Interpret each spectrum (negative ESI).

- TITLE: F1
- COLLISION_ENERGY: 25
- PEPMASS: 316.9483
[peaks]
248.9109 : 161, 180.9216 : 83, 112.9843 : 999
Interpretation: Likely inorganic or metal-containing ion. Confidence 0.80. Retention 1289 s.

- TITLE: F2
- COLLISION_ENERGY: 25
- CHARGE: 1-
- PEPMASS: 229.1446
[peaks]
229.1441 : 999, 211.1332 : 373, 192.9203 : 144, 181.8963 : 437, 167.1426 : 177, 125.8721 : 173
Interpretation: C12H21O4-; most likely C12H22O4 as [M-H]-. No structure assigned. Retention 1280 s.

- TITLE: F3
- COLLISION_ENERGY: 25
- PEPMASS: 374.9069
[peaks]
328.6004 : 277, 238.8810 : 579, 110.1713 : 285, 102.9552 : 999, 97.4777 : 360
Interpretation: Ion formula probably C12H5Cl2N2O4S2-. A better scan would help confirm this. Retention 1290 s.

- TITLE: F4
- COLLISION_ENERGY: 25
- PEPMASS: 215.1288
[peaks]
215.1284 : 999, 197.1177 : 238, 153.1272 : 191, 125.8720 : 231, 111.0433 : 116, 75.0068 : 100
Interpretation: C11H19O4-; most likely C11H20O4 as [M-H]-. No structure assigned. The spectrum may be mixed. Retention 1284 s.

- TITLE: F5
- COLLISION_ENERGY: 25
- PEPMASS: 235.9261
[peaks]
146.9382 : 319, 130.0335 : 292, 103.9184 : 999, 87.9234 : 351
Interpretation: Likely inorganic or metal-containing ion. Confidence 0.65. Retention 1285 s.

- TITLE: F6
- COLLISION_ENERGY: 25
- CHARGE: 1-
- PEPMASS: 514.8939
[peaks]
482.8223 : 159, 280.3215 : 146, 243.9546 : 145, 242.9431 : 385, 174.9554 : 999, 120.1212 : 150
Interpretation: Likely inorganic or metal-containing ion. Confidence 0.65. Retention 1285 s.

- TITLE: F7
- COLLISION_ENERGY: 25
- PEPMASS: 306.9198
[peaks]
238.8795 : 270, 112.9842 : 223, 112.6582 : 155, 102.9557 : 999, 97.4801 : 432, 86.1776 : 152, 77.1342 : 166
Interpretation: Likely inorganic or metal-containing ion. A better scan would help confirm this. Confidence 0.78. Retention 1281 s.

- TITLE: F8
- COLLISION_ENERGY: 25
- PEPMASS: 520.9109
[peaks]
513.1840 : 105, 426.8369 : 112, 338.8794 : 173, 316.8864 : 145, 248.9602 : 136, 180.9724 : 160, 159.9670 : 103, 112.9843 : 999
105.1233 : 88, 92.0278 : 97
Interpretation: Likely inorganic or metal-containing ion. Confidence 0.80. Retention 1286 s.

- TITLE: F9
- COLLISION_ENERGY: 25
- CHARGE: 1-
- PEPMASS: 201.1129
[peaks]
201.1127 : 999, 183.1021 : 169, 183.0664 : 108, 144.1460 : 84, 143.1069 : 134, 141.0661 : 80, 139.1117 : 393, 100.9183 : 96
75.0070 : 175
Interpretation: Ion formula probably C10H17O4-. Retention 1288 s.

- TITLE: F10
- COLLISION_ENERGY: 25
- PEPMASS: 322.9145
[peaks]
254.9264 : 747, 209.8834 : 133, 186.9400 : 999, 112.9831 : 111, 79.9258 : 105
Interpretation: Reads as salt cluster ion (C2H6O7F3Na2K2-). Confidence 0.97. Retention 1283 s.

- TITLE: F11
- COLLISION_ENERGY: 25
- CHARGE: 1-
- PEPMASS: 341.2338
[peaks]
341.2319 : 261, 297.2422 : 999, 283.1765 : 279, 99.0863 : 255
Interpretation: Ion formula probably C19H33O5-. Retention 1281 s.

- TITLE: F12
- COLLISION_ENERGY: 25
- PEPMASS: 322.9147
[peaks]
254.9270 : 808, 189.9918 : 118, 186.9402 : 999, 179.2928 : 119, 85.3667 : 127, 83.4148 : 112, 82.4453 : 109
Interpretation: Reads as salt cluster ion (C2H6O7F3Na2K2-). A better scan would help confirm this. Confidence 0.95. Retention 1277 s.

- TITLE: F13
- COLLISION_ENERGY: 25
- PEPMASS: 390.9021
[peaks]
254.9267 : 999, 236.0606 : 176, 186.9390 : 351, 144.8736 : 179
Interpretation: Likely inorganic or metal-containing ion. Confidence 0.65. Retention 1288 s.

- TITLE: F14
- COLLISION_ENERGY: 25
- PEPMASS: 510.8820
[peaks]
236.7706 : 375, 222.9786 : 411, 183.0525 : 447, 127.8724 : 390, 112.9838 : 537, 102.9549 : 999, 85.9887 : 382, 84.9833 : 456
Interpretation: Likely inorganic or metal-containing ion. Confidence 0.65. Retention 1287 s.

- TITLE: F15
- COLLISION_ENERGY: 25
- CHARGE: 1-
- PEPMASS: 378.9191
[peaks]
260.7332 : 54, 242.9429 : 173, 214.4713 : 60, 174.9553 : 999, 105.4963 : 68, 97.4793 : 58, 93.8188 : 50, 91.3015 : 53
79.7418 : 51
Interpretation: Likely inorganic or metal-containing ion. A better scan would help confirm this. Confidence 0.78. Retention 1277 s.

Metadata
Organism: Homo sapiens
Acquired on: Thermo Q Exactive Orbitrap
Preparation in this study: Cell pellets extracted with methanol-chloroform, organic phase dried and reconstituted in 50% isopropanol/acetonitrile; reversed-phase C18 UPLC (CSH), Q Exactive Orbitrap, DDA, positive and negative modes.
Sample: extract: methanol-chloroform lipid extraction; method: negative ion mode; medium: DMEM with 10% fetal bovine serum; genotype: STBD1 knockdown (shSTBD1); material: renal cancer cells; strain: RCC4
Project: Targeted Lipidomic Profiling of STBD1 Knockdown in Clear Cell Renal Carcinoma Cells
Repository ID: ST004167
